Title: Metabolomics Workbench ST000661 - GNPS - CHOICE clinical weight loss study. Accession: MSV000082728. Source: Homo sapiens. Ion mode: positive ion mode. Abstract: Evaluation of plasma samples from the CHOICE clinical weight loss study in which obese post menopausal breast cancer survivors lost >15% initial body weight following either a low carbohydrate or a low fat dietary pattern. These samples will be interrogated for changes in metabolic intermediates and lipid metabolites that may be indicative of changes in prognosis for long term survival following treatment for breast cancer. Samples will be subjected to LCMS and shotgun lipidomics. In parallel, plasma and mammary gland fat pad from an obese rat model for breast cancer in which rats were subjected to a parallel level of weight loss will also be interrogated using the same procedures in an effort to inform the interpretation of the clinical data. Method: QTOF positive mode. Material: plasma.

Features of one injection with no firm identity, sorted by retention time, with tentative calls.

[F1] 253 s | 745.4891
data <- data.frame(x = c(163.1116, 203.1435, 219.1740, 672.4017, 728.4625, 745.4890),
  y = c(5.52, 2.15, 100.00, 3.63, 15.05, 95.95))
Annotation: [M+NH4]+ of C44H61N3O6; best candidate, uncertain: CC(C)(C)c1cc(Cn2c(=O)n(Cc3cc(C(C)(C)C)c(O)c(C(C)(C)C)c3)c(=O)n(Cc3cc(C(C)(C)C)c(O)c(C(C)(C)C)c3)c2=O)ccc1O. Confidence 0.67.
Annotated peaks: m/z 163.1116 C11H15O+; m/z 219.1740 C15H23O+; m/z 728.4625 C44H62N3O6+; m/z 745.4890 C44H65N4O6+ precursor
Ranked candidates for C44H61N3O6 [M+NH4]+: 0.67 CC(C)(C)c1cc(Cn2c(=O)n(Cc3cc(C(C)(C)C)c(O)c(C(C)(C)C)c3)c(=O)n(Cc3cc(C(C)(C)C)c(O)c(C(C)(C)C)c3)c2=O)ccc1O; 0.33 not listed

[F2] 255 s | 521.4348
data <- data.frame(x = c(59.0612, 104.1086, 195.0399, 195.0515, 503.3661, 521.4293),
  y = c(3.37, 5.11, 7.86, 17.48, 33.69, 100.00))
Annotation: Likely siloxane background ion. A better scan would help confirm this. Confidence 0.88.

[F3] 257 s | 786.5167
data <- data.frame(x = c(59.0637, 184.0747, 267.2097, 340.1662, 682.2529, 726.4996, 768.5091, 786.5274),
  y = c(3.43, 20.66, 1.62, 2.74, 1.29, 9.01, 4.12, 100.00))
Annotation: Precursor loses H2O to 768.5091, C2H4O2 to 726.4996. Formula: undetermined. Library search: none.

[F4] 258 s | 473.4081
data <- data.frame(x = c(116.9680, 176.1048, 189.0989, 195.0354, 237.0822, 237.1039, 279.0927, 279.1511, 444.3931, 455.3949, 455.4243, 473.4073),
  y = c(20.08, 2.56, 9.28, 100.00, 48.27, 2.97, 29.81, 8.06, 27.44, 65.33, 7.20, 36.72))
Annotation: Ion formula probably C30H53N2O2+. A better scan would help confirm this.

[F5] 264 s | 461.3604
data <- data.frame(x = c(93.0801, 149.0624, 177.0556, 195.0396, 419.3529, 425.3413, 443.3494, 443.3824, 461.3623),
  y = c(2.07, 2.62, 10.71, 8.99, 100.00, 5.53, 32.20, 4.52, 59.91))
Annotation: C29H49O4+; most likely C29H48O4 as [M+H]+. No structure assigned. Confidence 0.83.
Annotated peaks: m/z 177.0556 C10H9O3+; m/z 419.3529 C27H47O3+; m/z 425.3413 C29H45O2+; m/z 461.3623 C29H49O4+ precursor
Ranked candidates for C29H48O4 [M+H]+: 0.06 Cc1c(O)c(C)c(C(=O)O)c2c1CCC(C)(CCCC(C)CCCC(C)CCCC(C)C)O2; 0.05 Cc1c(C)c2c(c(C(=O)O)c1O)CCC(C)(CCCC(C)CCCC(C)CCCC(C)C)O2; 0.89 not listed

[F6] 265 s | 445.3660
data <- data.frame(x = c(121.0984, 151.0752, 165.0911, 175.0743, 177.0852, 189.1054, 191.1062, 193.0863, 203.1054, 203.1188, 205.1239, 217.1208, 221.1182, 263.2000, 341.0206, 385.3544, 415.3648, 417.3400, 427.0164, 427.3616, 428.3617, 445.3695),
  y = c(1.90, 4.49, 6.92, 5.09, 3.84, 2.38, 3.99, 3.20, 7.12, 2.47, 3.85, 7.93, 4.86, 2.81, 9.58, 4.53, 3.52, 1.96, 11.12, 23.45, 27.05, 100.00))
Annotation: Ion formula probably C29H49O3+.

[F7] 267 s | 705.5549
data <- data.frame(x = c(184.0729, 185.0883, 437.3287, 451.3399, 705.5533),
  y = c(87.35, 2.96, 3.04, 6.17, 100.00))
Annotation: Ion formula probably C38H78N2O7P+. Confidence 0.53.
Annotated peaks: m/z 184.0729 C5H15NO4P+; m/z 705.5533 C38H78N2O7P+ precursor

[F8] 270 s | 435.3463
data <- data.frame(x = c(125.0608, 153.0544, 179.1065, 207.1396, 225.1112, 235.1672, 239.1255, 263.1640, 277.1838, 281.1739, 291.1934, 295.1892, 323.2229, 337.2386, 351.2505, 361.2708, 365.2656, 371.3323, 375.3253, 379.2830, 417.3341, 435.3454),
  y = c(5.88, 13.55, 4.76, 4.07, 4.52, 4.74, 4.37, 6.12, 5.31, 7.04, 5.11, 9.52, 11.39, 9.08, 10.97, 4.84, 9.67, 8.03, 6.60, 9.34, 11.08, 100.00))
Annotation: Ion formula probably C27H47O4+. Confidence 0.72.
Annotated peaks: m/z 153.0544 C8H9O3+; m/z 179.1065 C11H15O2+; m/z 225.1112 C12H17O4+; m/z 263.1640 C16H23O3+; m/z 281.1739 C16H25O4+; m/z 295.1892 C17H27O4+; m/z 323.2229 C19H31O4+; m/z 337.2386 C20H33O4+; m/z 371.3323 C26H43O+; m/z 375.3253 C25H43O2+; m/z 379.2830 C23H39O4+; m/z 417.3341 C27H45O3+; m/z 435.3454 C27H47O4+ precursor

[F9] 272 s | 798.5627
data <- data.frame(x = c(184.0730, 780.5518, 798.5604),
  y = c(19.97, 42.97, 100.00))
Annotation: C44H81NO9P+; most likely C44H80NO9P as [M+H]+. No structure assigned. Likely class: Glycerophospholipids. Confidence 0.89.
Annotated peaks: m/z 184.0730 C5H15NO4P+; m/z 780.5518 C44H79NO8P+; m/z 798.5604 C44H81NO9P+ precursor

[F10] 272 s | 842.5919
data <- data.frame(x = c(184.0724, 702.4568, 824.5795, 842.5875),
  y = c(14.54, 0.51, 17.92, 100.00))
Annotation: Ion formula probably C46H85NO10P+. A better scan would help confirm this. Confidence 0.70.
Annotated peaks: m/z 184.0724 C5H15NO4P+; m/z 824.5795 C46H83NO9P+; m/z 842.5875 C46H85NO10P+ precursor

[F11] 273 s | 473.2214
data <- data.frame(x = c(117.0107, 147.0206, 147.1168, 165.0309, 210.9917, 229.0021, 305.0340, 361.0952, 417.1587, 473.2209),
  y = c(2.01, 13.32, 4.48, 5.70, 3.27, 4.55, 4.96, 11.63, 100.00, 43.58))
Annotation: Precursor loses C4H8 to 417.1587. Formula candidates: C23H39O6P2+ (94% of fragment height). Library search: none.

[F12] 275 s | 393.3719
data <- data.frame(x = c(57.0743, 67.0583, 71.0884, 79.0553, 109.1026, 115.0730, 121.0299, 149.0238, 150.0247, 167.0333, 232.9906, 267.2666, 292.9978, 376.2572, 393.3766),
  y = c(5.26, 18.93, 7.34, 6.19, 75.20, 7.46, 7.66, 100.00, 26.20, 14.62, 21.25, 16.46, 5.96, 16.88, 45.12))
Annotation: Ion formula probably C26H49O2+. A better scan would help confirm this.

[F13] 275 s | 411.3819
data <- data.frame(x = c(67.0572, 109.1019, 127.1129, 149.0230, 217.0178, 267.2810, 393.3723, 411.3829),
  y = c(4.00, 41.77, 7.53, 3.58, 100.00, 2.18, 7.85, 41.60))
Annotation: Ion formula probably C26H51O3+. Some main peaks are unassigned, so the spectrum may be mixed.

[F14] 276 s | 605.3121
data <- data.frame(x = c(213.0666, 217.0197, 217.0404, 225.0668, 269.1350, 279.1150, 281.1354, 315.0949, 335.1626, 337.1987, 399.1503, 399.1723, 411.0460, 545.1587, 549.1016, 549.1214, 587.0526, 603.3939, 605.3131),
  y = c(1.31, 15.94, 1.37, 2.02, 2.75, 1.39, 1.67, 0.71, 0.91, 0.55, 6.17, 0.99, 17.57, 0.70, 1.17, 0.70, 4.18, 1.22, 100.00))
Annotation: Ion formula probably C33H51O6P2+.

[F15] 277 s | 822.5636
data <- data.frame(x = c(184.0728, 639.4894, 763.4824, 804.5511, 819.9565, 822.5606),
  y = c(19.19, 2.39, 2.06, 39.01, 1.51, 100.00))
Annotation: Probably PC 38:6;O, C46H80NO9P, as [M+H]+. Confidence 0.83.
Annotated peaks: m/z 184.0728 C5H15NO4P+; m/z 639.4894 C41H68O3P+; m/z 804.5511 C46H79NO8P+; m/z 822.5606 C46H81NO9P+ precursor
